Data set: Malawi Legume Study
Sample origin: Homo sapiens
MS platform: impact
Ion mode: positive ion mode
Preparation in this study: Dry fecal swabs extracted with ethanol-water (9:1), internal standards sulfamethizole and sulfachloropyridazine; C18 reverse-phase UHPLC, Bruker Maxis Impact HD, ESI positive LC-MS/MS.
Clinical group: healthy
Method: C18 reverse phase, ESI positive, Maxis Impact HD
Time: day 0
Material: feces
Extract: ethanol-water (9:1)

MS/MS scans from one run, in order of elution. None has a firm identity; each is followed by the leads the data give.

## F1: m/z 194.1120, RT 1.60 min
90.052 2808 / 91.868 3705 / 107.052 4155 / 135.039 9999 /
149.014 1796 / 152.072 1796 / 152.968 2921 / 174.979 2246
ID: Neutral losses: C3H9N to 135.039.

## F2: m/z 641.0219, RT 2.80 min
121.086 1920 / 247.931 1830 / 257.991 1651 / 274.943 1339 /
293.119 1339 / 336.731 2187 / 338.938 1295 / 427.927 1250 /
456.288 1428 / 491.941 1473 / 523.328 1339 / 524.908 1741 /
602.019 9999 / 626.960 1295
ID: By mass alone: 121.086 C5H13O3+.

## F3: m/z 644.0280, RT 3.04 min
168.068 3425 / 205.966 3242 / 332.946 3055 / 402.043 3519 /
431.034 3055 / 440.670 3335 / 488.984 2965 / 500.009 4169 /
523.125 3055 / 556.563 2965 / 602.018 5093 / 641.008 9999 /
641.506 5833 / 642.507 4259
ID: Neutral losses: C2H2O to 602.018.

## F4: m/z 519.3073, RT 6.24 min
86.096 461 / 104.086 505 / 104.106 3774 / 146.983 2273 = C2H5NaO4P+ /
184.074 2050 / 288.170 461 / 294.982 550 / 313.265 832 /
365.312 490 / 447.996 490 / 459.247 9999 = C21H41NaO7P+ / 460.254 2303 /
461.252 788 / 516.316 490
ID: Ion formula probably C24H49NaO8P+. Confidence 0.52.
